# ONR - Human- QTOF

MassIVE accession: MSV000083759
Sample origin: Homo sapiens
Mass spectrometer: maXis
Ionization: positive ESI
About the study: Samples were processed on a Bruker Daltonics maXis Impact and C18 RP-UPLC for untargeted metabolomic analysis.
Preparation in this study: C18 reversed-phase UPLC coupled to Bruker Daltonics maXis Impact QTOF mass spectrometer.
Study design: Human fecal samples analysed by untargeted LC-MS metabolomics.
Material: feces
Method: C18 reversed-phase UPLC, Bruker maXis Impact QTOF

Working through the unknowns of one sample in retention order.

dict(Id="S1", SelectedIonMz=583.3093, RtSec=366, mz=[583.309, 395.204, 581.330, 409.220, 227.126, 423.199, 211.094, 580.352, 396.206, 558.014], ab=[100, 16, 11, 7, 6, 6, 6, 5, 4, 4], label=["C28H48NaO11+ precursor", "C19H32NaO7+", "", "", "", "C20H32NaO8+", "C9H16NaO4+", "", "", ""])
Call: Ion formula probably C28H48NaO11+.

dict(Id="S2", SelectedIonMz=611.3036, RtSec=371, mz=[611.304, 423.199, 437.215, 211.094, 424.199, 227.128, 197.079, 213.113, 438.222, 125.095], ab=[100, 22, 11, 9, 5, 4, 4, 3, 2, 2], label=["C29H48NaO12+ precursor", "", "", "C9H16NaO4+", "", "C12H19O4+", "C8H14NaO4+", "", "", "C8H13O+"])
Call: Ion formula probably C29H48NaO12+.

dict(Id="S3", SelectedIonMz=589.3218, RtSec=373, mz=[227.128, 171.102, 125.096, 401.215, 383.206, 213.111, 157.087, 397.223, 415.235, 189.112], ab=[100, 50, 50, 44, 42, 42, 30, 27, 25, 22], label=["C12H19O4+", "C9H15O3+", "C8H13O+", "C20H33O8+", "C20H31O7+", "", "C8H13O3+", "C21H33O7+", "", "C9H17O4+"])
Call: Ion formula probably C29H49O12+.

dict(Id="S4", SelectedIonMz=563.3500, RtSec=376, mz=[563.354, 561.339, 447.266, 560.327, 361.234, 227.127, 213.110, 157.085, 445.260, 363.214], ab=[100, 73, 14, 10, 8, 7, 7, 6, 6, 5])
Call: Unassigned.

dict(Id="S5", SelectedIonMz=597.3252, RtSec=378, mz=[597.324, 595.345, 409.220, 437.216, 211.095, 410.223, 387.237, 227.128, 171.102, 438.220], ab=[100, 25, 24, 11, 8, 6, 4, 4, 4, 3], label=["C29H50NaO11+ precursor", "", "", "", "C9H16NaO4+", "", "C20H35O7+", "C12H19O4+", "C9H15O3+", ""])
Call: The ion is C29H50NaO11+. Confidence 0.98.

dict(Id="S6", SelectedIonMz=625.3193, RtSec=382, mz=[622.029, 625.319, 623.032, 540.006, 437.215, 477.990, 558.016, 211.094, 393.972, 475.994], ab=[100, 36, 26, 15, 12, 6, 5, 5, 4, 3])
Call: Ion formula probably C30H50NaO12+. A better scan would help confirm this. Some main peaks are unassigned, so the spectrum may be mixed.

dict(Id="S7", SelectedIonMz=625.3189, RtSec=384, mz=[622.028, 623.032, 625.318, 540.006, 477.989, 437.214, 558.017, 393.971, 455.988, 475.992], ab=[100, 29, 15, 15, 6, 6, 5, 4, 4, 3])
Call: Ion formula probably C30H50NaO12+. A better scan would help confirm this. Some main peaks are unassigned, so the spectrum may be mixed.

dict(Id="S8", SelectedIonMz=603.3376, RtSec=384, mz=[227.128, 415.232, 397.223, 171.102, 125.096, 189.112, 228.132, 153.091, 416.237, 585.328], ab=[100, 69, 64, 56, 36, 35, 21, 17, 17, 15], label=["C12H19O4+", "C21H35O8+", "C21H33O7+", "C9H15O3+", "C8H13O+", "C9H17O4+", "", "C9H13O2+", "", "C30H49O11+ loss of H2O"])
Call: Ion formula probably C30H51O12+.

dict(Id="S9", SelectedIonMz=411.2360, RtSec=397, mz=[411.236, 201.148, 211.094, 119.085, 133.065, 202.152, 409.253, 397.309, 121.102, 183.070], ab=[100, 30, 29, 16, 12, 8, 8, 6, 6, 6], label=["C20H36NaO7+ precursor", "C11H21O3+", "C9H16NaO4+", "C9H11+", "C9H9O+", "", "", "", "C9H13+", ""])
Call: Ion formula probably C20H36NaO7+.

dict(Id="S10", SelectedIonMz=411.2356, RtSec=402, mz=[411.235, 133.065, 113.058, 119.086, 105.070, 301.101, 353.160, 109.067, 335.154, 409.256], ab=[100, 11, 3, 2, 2, 2, 2, 2, 2, 2], label=["C20H36NaO7+ precursor", "C9H9O+", "C4H10NaO2+", "C9H11+", "C8H9+", "", "", "", "", ""])
Call: Ion formula probably C20H36NaO7+.

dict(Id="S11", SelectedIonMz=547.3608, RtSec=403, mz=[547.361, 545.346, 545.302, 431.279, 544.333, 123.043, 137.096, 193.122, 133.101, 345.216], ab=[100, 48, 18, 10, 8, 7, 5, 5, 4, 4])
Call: By mass alone: 137.096 C9H13O+, 133.101 C10H13+.

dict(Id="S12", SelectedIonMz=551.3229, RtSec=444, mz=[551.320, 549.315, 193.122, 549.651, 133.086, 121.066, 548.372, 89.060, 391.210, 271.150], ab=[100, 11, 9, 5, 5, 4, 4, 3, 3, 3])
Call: By mass alone: 133.086 C6H13O3+, 89.060 C4H9O2+. Possible markers: 133.086 (polyethylene glycol unit), 89.060 (polyethylene glycol unit).

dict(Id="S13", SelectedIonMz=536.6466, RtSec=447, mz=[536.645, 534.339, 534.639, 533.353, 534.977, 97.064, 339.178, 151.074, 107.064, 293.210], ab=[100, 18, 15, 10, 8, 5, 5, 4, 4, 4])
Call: Likely inorganic or metal-containing ion. A better scan would help confirm this. Confidence 0.78.

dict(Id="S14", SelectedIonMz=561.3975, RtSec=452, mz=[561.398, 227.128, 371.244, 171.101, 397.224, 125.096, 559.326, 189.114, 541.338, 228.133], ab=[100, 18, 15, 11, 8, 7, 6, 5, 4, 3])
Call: By mass alone: 171.101 C9H15O3+, 125.096 C8H13O+.

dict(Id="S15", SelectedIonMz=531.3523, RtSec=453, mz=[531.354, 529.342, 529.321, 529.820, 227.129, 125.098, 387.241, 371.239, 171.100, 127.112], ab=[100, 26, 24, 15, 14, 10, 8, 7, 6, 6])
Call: The ion is C28H51O9+. A better scan would help confirm this.

dict(Id="S16", SelectedIonMz=581.3310, RtSec=456, mz=[581.331, 393.227, 211.096, 579.346, 385.183, 437.219, 227.131, 371.241, 394.228, 536.343], ab=[100, 29, 16, 11, 10, 10, 8, 6, 6, 5], label=["C29H50NaO10+ precursor", "C22H33O6+", "C11H15O4+", "", "C17H30NaO8+", "", "", "", "", ""])
Call: Ion formula probably C29H50NaO10+.

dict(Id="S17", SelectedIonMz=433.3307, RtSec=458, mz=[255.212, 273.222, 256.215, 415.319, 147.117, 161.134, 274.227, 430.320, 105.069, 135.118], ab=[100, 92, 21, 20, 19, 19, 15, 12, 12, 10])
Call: C27H45O4+; most likely C27H44O4 as [M+H]+. No structure assigned.

dict(Id="S18", SelectedIonMz=283.2635, RtSec=464, mz=[135.117, 121.101, 93.070, 95.085, 149.132, 107.085, 97.065, 83.086, 69.070, 109.101], ab=[100, 93, 84, 76, 62, 60, 56, 56, 51, 50], label=["C10H15+", "C9H13+", "C7H9+", "C7H11+", "C11H17+", "C8H11+", "C6H9O+", "C6H11+", "C5H9+", "C8H13+"])
Call: C18H35O2+; most likely C18H34O2 as [M+H]+. No structure assigned. Likely class: Fatty Acyls. Confidence 0.86.

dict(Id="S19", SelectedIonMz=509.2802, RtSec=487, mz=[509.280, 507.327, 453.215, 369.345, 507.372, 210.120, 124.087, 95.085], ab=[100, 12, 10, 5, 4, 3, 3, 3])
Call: Ion formula probably C29H43NaO4P+. This ion alone may not settle the call.

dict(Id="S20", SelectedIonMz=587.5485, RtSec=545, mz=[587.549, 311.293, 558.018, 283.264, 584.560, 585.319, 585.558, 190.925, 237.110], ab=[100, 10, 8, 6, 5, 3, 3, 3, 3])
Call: The ion is C36H72N2NaO2+. This ion alone may not settle the call.

dict(Id="S21", SelectedIonMz=587.5490, RtSec=547, mz=[587.550, 311.294, 558.016, 584.565, 312.294, 229.144, 140.068, 81.070, 283.266], ab=[100, 12, 8, 5, 3, 3, 2, 2, 2], label=["C36H72N2NaO2+ precursor", "C20H39O2+", "", "", "", "", "C5H11NNaO2+", "C6H9+", ""])
Call: Tentatively N-[2-(hexadecanoylamino)ethyl]octadecanamide, CCCCCCCCCCCCCCCCCC(=O)NCCNC(=O)CCCCCCCCCCCCCCC or a related isomer (C36H72N2O2, [M+Na]+). This ion alone may not settle the call. Confidence 0.69.

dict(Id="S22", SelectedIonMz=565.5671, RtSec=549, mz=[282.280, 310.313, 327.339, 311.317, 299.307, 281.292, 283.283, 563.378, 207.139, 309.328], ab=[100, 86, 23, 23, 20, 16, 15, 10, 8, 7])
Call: The ion is C36H73N2O2+. A better scan would help confirm this.

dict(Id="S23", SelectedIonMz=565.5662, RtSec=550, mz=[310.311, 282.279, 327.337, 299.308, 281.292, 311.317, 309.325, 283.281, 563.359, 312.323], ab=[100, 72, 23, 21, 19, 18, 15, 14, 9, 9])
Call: The ion is C36H73N2O2+.

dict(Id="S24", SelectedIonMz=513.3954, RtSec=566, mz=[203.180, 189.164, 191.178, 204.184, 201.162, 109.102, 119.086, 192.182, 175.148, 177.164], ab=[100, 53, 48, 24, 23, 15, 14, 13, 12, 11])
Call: Unassigned.

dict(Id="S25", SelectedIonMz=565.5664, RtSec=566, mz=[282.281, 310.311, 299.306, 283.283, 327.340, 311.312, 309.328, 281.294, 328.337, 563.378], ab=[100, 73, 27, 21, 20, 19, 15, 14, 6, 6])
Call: The ion is C36H73N2O2+. A better scan would help confirm this.

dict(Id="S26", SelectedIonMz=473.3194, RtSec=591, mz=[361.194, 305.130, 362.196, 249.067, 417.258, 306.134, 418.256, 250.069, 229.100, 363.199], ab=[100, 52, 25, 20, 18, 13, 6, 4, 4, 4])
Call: C29H46O3P+; most likely C29H45O3P as [M+H]+. No structure assigned.

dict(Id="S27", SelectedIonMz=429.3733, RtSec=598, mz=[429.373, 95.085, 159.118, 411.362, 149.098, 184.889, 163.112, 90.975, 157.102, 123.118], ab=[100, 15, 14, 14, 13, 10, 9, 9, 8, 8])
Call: The ion is C29H49O2+.

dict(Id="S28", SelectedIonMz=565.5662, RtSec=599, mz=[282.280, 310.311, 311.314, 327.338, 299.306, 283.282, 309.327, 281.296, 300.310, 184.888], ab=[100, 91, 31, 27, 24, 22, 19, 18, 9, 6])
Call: Ion formula probably C36H73N2O2+. The call may need more than this one scan.

dict(Id="S29", SelectedIonMz=453.3347, RtSec=635, mz=[187.036, 188.040, 453.331, 209.075, 237.115, 197.079, 205.045, 270.315, 451.218, 169.081], ab=[100, 14, 13, 4, 3, 3, 3, 3, 3, 2], label=["C9H8NaO3+", "", "C28H46NaO3+ precursor", "", "", "", "", "", "", ""])
Call: Ion formula probably C28H46NaO3+. This ion alone may not settle the call. Confidence 0.52.

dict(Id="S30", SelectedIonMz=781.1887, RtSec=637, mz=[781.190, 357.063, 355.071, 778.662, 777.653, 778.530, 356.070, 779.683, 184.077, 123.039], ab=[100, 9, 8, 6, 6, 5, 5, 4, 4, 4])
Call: Likely siloxane background ion. A better scan would help confirm this. Confidence 0.93.

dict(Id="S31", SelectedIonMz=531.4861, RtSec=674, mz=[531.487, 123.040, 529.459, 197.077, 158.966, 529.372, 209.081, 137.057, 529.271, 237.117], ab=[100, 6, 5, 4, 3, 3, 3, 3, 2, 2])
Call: The ion is C32H64N2NaO2+. This ion alone may not settle the call.

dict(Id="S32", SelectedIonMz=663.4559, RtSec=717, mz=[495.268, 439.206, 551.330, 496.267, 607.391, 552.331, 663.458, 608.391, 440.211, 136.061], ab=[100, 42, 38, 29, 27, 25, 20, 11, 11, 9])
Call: Likely Tris(2,4-di-tert-butylphenyl)phosphate, CC(C)(C)c1ccc(OP(=O)(Oc2ccc(C(C)(C)C)cc2C(C)(C)C)Oc2ccc(C(C)(C)C)cc2C(C)(C)C)c(C(C)(C)C)c1 (C42H63O4P, [M+H]+).

dict(Id="S33", SelectedIonMz=537.5356, RtSec=720, mz=[282.280, 299.305, 283.285, 281.294, 300.307], ab=[100, 17, 16, 15, 4], label=["C18H36NO+", "C18H39N2O+", "", "C18H37N2+", ""])
Call: Tentatively N-[2-(hexadecanoylamino)ethyl]hexadecanamide, CCCCCCCCCCCCCCCC(=O)NCCNC(=O)CCCCCCCCCCCCCCC or a related isomer (C34H68N2O2, [M+H]+). Likely class: Fatty Acyls. Confidence 0.68.
Structure candidates for C34H68N2O2 [M+H]+, most likely first: N-[2-(hexadecanoylamino)ethyl]hexadecanamide, CCCCCCCCCCCCCCCC(=O)NCCNC(=O)CCCCCCCCCCCCCCC, p=68% | something else, p=32%

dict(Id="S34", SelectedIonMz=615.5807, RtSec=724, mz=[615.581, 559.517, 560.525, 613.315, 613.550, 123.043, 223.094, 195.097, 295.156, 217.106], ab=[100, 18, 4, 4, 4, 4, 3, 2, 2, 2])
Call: Likely inorganic or metal-containing ion. A better scan would help confirm this. Confidence 0.78.
